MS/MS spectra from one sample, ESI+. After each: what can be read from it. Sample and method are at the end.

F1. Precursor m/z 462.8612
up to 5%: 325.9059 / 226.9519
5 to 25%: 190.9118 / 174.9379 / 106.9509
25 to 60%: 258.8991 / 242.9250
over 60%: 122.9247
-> Reads as inorganic or metal-containing ion. tR 1.8 min.

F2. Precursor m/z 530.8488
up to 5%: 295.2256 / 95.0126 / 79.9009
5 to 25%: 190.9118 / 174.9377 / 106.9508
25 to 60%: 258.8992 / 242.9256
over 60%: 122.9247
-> Reads as inorganic or metal-containing ion. tR 1.8 min.

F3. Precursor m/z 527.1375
up to 5%: 503.4211 / 424.2137 / 335.3459 / 335.3058 / 271.7071 / 260.7792 / 94.0850
5 to 25%: 185.0419 [C6H10NaO5+]
over 60%: 527.1366 [C21H28NaO14+ precursor] / 365.0840 [C15H18NaO9+ (C6H10O5 lost)]
-> Ion C21H28NaO14+, likely [M+Na]+ of C21H28O14; structure open. tR 2.3 min.

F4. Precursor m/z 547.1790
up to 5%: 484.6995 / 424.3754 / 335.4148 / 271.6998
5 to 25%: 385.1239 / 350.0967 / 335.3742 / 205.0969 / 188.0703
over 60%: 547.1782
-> The ion is C25H32NaO12+. This scan alone may not settle the call. tR 3.3 min.

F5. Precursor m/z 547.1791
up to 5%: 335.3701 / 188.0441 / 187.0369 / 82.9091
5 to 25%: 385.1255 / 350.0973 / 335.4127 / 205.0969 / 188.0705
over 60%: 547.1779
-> The ion is C25H32NaO12+. This scan alone may not settle the call. tR 3.4 min.

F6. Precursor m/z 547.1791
up to 5%: 344.0933 / 335.3643 / 335.2926 / 324.1577 [C17H24O6+•] / 114.9820 / 82.9045
5 to 25%: 385.1256 [C19H22NaO7+ (C6H10O5 lost)] / 350.0964 [C15H19NaO8+•] / 335.3282
over 60%: 547.1779 [C25H32NaO12+ precursor]
-> Tentative composition C25H32NaO12+. tR 3.4 min.
Structure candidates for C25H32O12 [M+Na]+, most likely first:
  COc1cc(C(O)C(O)COc2ccc(C=COC3OC(CO)C(O)C(O)C3O)cc2OC)ccc1O 21%
  none of these 79%

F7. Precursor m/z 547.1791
up to 5%: 371.9706 / 351.1085 [C17H19O8+ (C8H13NaO4 lost)] / 316.7718 / 252.2616 / 126.8673 / 82.9073
5 to 25%: 385.1255 [C19H22NaO7+ (C6H10O5 lost)] / 350.0970 [C15H19NaO8+•] / 335.3896
over 60%: 547.1783 [C25H32NaO12+ precursor]
-> Tentative composition C25H32NaO12+. tR 3.4 min.
Structure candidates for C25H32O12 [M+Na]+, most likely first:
  COc1cc(C(O)C(O)COc2ccc(C=COC3OC(CO)C(O)C(O)C3O)cc2OC)ccc1O 17%
  none of these 83%

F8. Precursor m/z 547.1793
up to 5%: 424.2588 / 335.3570 / 335.3175 / 187.0356 / 185.0421 [C6H10NaO5+] / 163.9219 / 153.8165
5 to 25%: 385.1252 [C19H22NaO7+ (C6H10O5 lost)] / 350.0961 [C15H19NaO8+•]
over 60%: 547.1780 [C25H32NaO12+ precursor]
-> Tentative composition C25H32NaO12+. This scan alone may not settle the call. tR 3.5 min.

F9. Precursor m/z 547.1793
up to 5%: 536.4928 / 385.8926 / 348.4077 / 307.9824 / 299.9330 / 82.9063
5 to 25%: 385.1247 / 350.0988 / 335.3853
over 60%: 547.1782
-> Tentative composition C25H32NaO12+. tR 3.5 min.

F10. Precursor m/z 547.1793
up to 5%: 496.0237 / 401.3394 / 187.0376 [C9H8NaO3+] / 129.9383 / 123.9173 / 82.9044
5 to 25%: 385.1254 [C19H22NaO7+ (C6H10O5 lost)] / 350.0968 [C15H19NaO8+•] / 335.4039
over 60%: 547.1783 [C25H32NaO12+ precursor]
-> Tentative composition C25H32NaO12+. This scan alone may not settle the call. tR 3.5 min.

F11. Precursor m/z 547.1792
up to 5%: 424.3756 / 335.3858 / 187.0367 [C9H8NaO3+] / 107.9087
5 to 25%: 385.1243 [C19H22NaO7+ (C6H10O5 lost)] / 350.0944
over 60%: 547.1780 [C25H32NaO12+ precursor]
-> Tentative composition C25H32NaO12+. This scan alone may not settle the call. tR 3.5 min.

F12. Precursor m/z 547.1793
up to 5%: 396.9300 / 381.0837 [C17H17O10+ (C8H15NaO2 lost)] / 271.7429 / 187.0356 [C9H8NaO3+] / 185.0416 [C6H10NaO5+] / 82.9017
5 to 25%: 385.1263 [C19H22NaO7+ (C6H10O5 lost)] / 350.0966 [C15H19NaO8+•] / 335.3939
over 60%: 547.1785 [C25H32NaO12+ precursor]
-> Tentatively COc1cc(C(O)C(CO)Oc2ccc(C=CCO)cc2OC2OC(CO)C(O)C(O)C2O)ccc1O or a related isomer (C25H32O12, [M+Na]+). tR 3.5 min.
Structure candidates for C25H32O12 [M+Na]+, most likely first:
  COc1cc(C(O)C(CO)Oc2ccc(C=CCO)cc2OC2OC(CO)C(O)C(O)C2O)ccc1O 15%
  COc1cc(C(O)C(O)COc2ccc(C=COC3OC(CO)C(O)C(O)C3O)cc2OC)ccc1O 9%
  none of these 76%

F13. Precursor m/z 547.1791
up to 5%: 509.3374 / 335.3945 / 200.2141 / 187.0363 [C9H8NaO3+] / 121.9208 / 116.0257 / 82.9171
5 to 25%: 385.1260 [C19H22NaO7+ (C6H10O5 lost)] / 350.0960 [C15H19NaO8+•]
over 60%: 547.1779 [C25H32NaO12+ precursor]
-> Tentatively COc1cc(C(O)C(CO)Oc2ccc(C=CCO)cc2OC2OC(CO)C(O)C(O)C2O)ccc1O or a related isomer (C25H32O12, [M+Na]+). tR 3.5 min.
Structure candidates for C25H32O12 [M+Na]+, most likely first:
  COc1cc(C(O)C(CO)Oc2ccc(C=CCO)cc2OC2OC(CO)C(O)C(O)C2O)ccc1O 15%
  COc1cc(C(O)C(O)COc2ccc(C=COC3OC(CO)C(O)C(O)C3O)cc2OC)ccc1O 9%
  none of these 76%

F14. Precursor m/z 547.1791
up to 5%: 424.3810 / 335.4108 / 281.8446 / 271.7752 / 187.0359 [C9H8NaO3+] / 185.0426 [C6H10NaO5+] / 82.9003
5 to 25%: 385.1258 [C19H22NaO7+ (C6H10O5 lost)] / 350.0977 [C15H19NaO8+•]
over 60%: 547.1785 [C25H32NaO12+ precursor]
-> Tentative composition C25H32NaO12+. This scan alone may not settle the call. tR 3.6 min.
Structure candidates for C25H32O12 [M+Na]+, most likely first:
  COc1cc(C(O)C(O)COc2ccc(C=COC3OC(CO)C(O)C(O)C3O)cc2OC)ccc1O 15%
  none of these 85%

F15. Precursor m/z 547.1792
up to 5%: 478.5238 / 369.7506 / 191.0377 / 187.0360 [C9H8NaO3+] / 185.0411 [C6H10NaO5+] / 82.9128
5 to 25%: 385.1248 [C19H22NaO7+ (C6H10O5 lost)] / 350.0965 [C15H19NaO8+•] / 335.4093
over 60%: 547.1777 [C25H32NaO12+ precursor]
-> Tentatively COc1cc(C(O)C(CO)Oc2ccc(C=CCO)cc2OC2OC(CO)C(O)C(O)C2O)ccc1O or a related isomer (C25H32O12, [M+Na]+). tR 3.6 min.
Structure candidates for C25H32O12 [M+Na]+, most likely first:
  COc1cc(C(O)C(CO)Oc2ccc(C=CCO)cc2OC2OC(CO)C(O)C(O)C2O)ccc1O 15%
  COc1cc(C(O)C(O)COc2ccc(C=COC3OC(CO)C(O)C(O)C3O)cc2OC)ccc1O 9%
  none of these 76%

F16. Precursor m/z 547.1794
up to 5%: 424.3484 / 271.7693 / 187.0366 [C9H8NaO3+]
5 to 25%: 385.1254 [C19H22NaO7+ (C6H10O5 lost)] / 350.0967 [C15H19NaO8+•] / 335.4147
over 60%: 547.1771 [C25H32NaO12+ precursor]
-> Tentatively COc1cc(C(O)C(CO)Oc2ccc(C=CCO)cc2OC2OC(CO)C(O)C(O)C2O)ccc1O or a related isomer (C25H32O12, [M+Na]+). tR 3.6 min.
Structure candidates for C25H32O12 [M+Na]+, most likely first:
  COc1cc(C(O)C(CO)Oc2ccc(C=CCO)cc2OC2OC(CO)C(O)C(O)C2O)ccc1O 15%
  COc1cc(C(O)C(O)COc2ccc(C=COC3OC(CO)C(O)C(O)C3O)cc2OC)ccc1O 9%
  none of these 76%

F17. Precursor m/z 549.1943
up to 5%: 352.1123 [C15H21NaO8+•] / 225.1474 [C13H21O3+] / 189.0517 [C9H10NaO3+] / 163.1110 [C11H15O+]
5 to 25%: 387.1400 [C19H24NaO7+ (C6H10O5 lost)] / 207.1380 [C13H19O2+] / 189.1271 [C13H17O+] / 181.1222 [C11H17O2+] / 149.0966 [C10H13O+]
over 60%: 549.1935 [C25H34NaO12+ precursor]
-> Ion C25H34NaO12+, likely [M+Na]+ of C25H34O12; structure open. tR 3.7 min.

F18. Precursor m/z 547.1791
up to 5%: 501.1288 / 357.0891 / 256.9638 / 196.2474 / 187.0361 [C9H8NaO3+] / 121.0649 [C8H9O+]
5 to 25%: 385.1246 [C19H22NaO7+ (C6H10O5 lost)] / 350.0970 [C15H19NaO8+•] / 335.4085
over 60%: 547.1786 [C25H32NaO12+ precursor]
-> Tentative composition C25H32NaO12+. tR 3.8 min.
Structure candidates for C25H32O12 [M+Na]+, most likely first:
  COc1cc(C(O)C(O)COc2ccc(C=COC3OC(CO)C(O)C(O)C3O)cc2OC)ccc1O 24%
  none of these 76%

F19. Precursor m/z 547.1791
up to 5%: 346.9455 / 187.0362 [C9H8NaO3+] / 185.0421 [C6H10NaO5+] / 166.9567 / 77.0379 [C6H5+] / 72.8991
5 to 25%: 385.1248 [C19H22NaO7+ (C6H10O5 lost)] / 350.0967 [C15H19NaO8+•]
over 60%: 547.1782 [C25H32NaO12+ precursor]
-> Tentatively COc1cc(C(O)C(CO)Oc2ccc(C=CCO)cc2OC2OC(CO)C(O)C(O)C2O)ccc1O or a related isomer (C25H32O12, [M+Na]+). tR 3.8 min.
Structure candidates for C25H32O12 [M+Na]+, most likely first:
  COc1cc(C(O)C(CO)Oc2ccc(C=CCO)cc2OC2OC(CO)C(O)C(O)C2O)ccc1O 16%
  COc1cc(C(O)C(O)COc2ccc(C=COC3OC(CO)C(O)C(O)C3O)cc2OC)ccc1O 9%
  none of these 75%

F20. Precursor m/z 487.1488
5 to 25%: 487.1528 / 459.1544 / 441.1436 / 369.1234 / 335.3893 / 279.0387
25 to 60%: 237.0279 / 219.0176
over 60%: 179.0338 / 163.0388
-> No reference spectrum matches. Tentative formulas, best first: C19H27N4O9S+ 0.11. Neutral losses: CO to 459.1544, CH2O2 to 441.1436. tR 3.8 min.

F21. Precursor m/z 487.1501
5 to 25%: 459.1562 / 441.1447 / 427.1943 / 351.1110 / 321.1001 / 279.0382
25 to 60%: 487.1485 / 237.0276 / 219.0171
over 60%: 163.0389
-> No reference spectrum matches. Tentative formulas, best first: C27H23N2O7+ 0.63. Top candidate: [M+H]+ of C27H22N2O7. Assuming C27H23N2O7+: assigned ions: 459.1562 C26H23N2O6+, 441.1447 C26H21N2O5+, 163.0389 C9H7O3+. Neutral losses: CO to 459.1562, CH2O2 to 441.1447. tR 3.8 min.

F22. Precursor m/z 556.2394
5 to 25%: 311.1273 / 205.0863 [C12H13O3+] / 187.0750 [C12H11O2+] / 175.0751 [C11H11O2+]
25 to 60%: 179.0701 [C10H11O3+] / 151.0754 [C9H11O2+]
over 60%: 163.0753 [C10H11O2+] / 161.0597 [C10H9O2+] / 137.0597 [C8H9O2+] / 131.0490 [C9H7O+]
-> Tentatively COc1cc(C(OC2OC(CO)C(O)C(O)C2O)C(CO)Oc2ccc(C=CCO)cc2OC)ccc1O or a related isomer (C26H34O12, [M+NH4]+). tR 3.8 min.
Structure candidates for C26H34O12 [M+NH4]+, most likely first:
  Citrusin A, COc1cc(C=CCO)ccc1OC(CO)C(O)c1ccc(OC2OC(CO)C(O)C(O)C2O)c(OC)c1 30%
  COc1ccc(C(OC2OC(CO)C(O)C(O)C2O)C(CO)Oc2ccc(C=CCO)cc2OC)cc1O 13%
  COc1cc(C(OC2OC(CO)C(O)C(O)C2O)C(CO)Oc2ccc(C=CCO)cc2OC)ccc1O 11%
  COc1cc(C(O)C(CO)Oc2ccc(C=CCOC3OC(CO)C(O)C(O)C3O)cc2OC)ccc1O 7%
  COc1cc(C(O)C(COC2OC(CO)C(O)C(O)C2O)Oc2ccc(C=CCO)cc2OC)ccc1O 7%
  none of these 32%

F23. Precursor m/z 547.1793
up to 5%: 351.1022 / 188.0446 / 187.0368 [C9H8NaO3+] / 185.0419 [C6H10NaO5+]
5 to 25%: 385.1255 [C19H22NaO7+ (C6H10O5 lost)] / 350.0967 [C15H19NaO8+•]
over 60%: 547.1782 [C25H32NaO12+ precursor]
-> Tentatively COc1cc(C(O)C(CO)Oc2ccc(C=CCO)cc2OC2OC(CO)C(O)C(O)C2O)ccc1O or a related isomer (C25H32O12, [M+Na]+). tR 3.8 min.
Structure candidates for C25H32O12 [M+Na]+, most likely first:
  COc1cc(C(O)C(CO)Oc2ccc(C=CCO)cc2OC2OC(CO)C(O)C(O)C2O)ccc1O 16%
  COc1cc(C(O)C(O)COc2ccc(C=COC3OC(CO)C(O)C(O)C3O)cc2OC)ccc1O 9%
  none of these 75%

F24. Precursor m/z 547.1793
up to 5%: 499.1553 / 386.8756 / 351.1059 / 188.0438 / 187.0366 [C9H8NaO3+] / 185.0419 [C6H10NaO5+]
5 to 25%: 385.1253 [C19H22NaO7+ (C6H10O5 lost)] / 350.0970 [C15H19NaO8+•]
over 60%: 547.1782 [C25H32NaO12+ precursor]
-> Tentatively COc1cc(C(O)C(CO)Oc2ccc(C=CCO)cc2OC2OC(CO)C(O)C(O)C2O)ccc1O or a related isomer (C25H32O12, [M+Na]+). tR 3.8 min.
Structure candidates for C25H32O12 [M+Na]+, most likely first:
  COc1cc(C(O)C(CO)Oc2ccc(C=CCO)cc2OC2OC(CO)C(O)C(O)C2O)ccc1O 16%
  COc1cc(C(O)C(O)COc2ccc(C=COC3OC(CO)C(O)C(O)C3O)cc2OC)ccc1O 9%
  none of these 75%

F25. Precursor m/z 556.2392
5 to 25%: 311.1274 / 309.1111 / 205.0858 [C12H13O3+] / 175.0755 [C11H11O2+]
25 to 60%: 179.0702 [C10H11O3+] / 151.0753 [C9H11O2+]
over 60%: 163.0752 [C10H11O2+] / 161.0597 [C10H9O2+] / 137.0596 [C8H9O2+] / 131.0491 [C9H7O+]
-> Tentatively COc1cc(C(OC2OC(CO)C(O)C(O)C2O)C(CO)Oc2ccc(C=CCO)cc2OC)ccc1O or a related isomer (C26H34O12, [M+NH4]+). tR 3.9 min.
Structure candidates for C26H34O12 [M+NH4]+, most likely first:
  Citrusin A, COc1cc(C=CCO)ccc1OC(CO)C(O)c1ccc(OC2OC(CO)C(O)C(O)C2O)c(OC)c1 30%
  COc1ccc(C(OC2OC(CO)C(O)C(O)C2O)C(CO)Oc2ccc(C=CCO)cc2OC)cc1O 13%
  COc1cc(C(OC2OC(CO)C(O)C(O)C2O)C(CO)Oc2ccc(C=CCO)cc2OC)ccc1O 11%
  COc1cc(C(O)C(CO)Oc2ccc(C=CCOC3OC(CO)C(O)C(O)C3O)cc2OC)ccc1O 7%
  COc1cc(C(O)C(COC2OC(CO)C(O)C(O)C2O)Oc2ccc(C=CCO)cc2OC)ccc1O 7%
  none of these 32%

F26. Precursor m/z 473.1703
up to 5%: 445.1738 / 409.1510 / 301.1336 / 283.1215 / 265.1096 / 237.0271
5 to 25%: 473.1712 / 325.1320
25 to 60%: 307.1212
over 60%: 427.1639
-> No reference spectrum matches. Tentative formulas, best first: C27H25N2O6+ 0.75. Top candidate: [M+H]+ of C27H24N2O6. Assuming C27H25N2O6+: assigned ions: 427.1639 C26H23N2O4+, 325.1320 C22H17N2O+. Neutral losses: CH2O2 to 427.1639. tR 3.9 min.

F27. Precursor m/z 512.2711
5 to 25%: 471.1538 / 153.1274 [C10H17O+] / 145.0495 [C6H9O4+]
25 to 60%: 323.1152 / 107.0858 [C8H11+] / 97.0651 [C6H9O+] / 93.0704 [C7H9+] / 85.0289 [C4H5O2+]
over 60%: 425.1472 / 135.1169 [C10H15+]
-> Ion C22H42NO12+, likely [M+NH4]+ of C22H38O12; structure open. tR 3.9 min.

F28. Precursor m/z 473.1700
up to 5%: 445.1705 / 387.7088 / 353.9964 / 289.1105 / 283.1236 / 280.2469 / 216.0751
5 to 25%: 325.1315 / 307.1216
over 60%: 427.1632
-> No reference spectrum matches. Tentative formulas, best first: C27H25N2O6+ 0.78. Top candidate: [M+H]+ of C27H24N2O6. Assuming C27H25N2O6+: fragment formulas: 427.1632 C26H23N2O4+, 307.1216 C22H15N2+. Neutral losses: CH2O2 to 427.1632. tR 3.9 min.

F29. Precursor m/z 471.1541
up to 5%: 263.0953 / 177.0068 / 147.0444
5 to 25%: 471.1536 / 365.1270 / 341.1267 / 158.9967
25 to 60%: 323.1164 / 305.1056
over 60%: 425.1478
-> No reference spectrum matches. Tentative formulas, best first: C19H27N4O8S+ 0.16. Neutral losses: CH2O2 to 425.1478. tR 3.9 min.

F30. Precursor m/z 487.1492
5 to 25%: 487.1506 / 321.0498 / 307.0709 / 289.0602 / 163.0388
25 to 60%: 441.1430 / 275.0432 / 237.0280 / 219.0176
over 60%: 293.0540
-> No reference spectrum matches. Tentative formulas, best first: C19H27N4O9S+ 0.15. Neutral losses: CH2O2 to 441.1430. tR 3.9 min.

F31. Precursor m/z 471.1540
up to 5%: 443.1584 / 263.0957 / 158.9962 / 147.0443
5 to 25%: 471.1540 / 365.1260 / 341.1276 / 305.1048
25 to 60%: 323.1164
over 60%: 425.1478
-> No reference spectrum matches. Tentative formulas, best first: C18H31O12S+ 0.21; C19H27N4O8S+ 0.12. Neutral losses: CH2O2 to 425.1478. tR 3.9 min.

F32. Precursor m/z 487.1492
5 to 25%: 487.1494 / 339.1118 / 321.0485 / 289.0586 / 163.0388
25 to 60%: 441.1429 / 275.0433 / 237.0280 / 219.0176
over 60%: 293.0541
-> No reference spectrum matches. Tentative formulas, best first: C18H33O11P2+ 0.27. Neutral losses: CH2O2 to 441.1429. tR 4.0 min.

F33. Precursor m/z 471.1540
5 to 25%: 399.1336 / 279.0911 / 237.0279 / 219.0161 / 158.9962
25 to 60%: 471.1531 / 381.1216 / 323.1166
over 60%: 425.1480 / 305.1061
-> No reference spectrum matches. Tentative formulas, best first: C19H27N4O8S+ 0.10. Neutral losses: CH2O2 to 425.1480. tR 4.0 min.

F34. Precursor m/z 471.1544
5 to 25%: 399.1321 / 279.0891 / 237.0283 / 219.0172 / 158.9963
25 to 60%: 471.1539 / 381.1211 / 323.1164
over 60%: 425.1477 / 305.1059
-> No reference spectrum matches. Tentative formulas, best first: C18H33O10P2+ 0.30. Neutral losses: CH2O2 to 425.1477. tR 4.0 min.

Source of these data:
Species: Platycodon grandiflorus
Mass spectrometer: Orbitrap Fusion
Setting: botanical garden, adult live plants
Material: flower
Data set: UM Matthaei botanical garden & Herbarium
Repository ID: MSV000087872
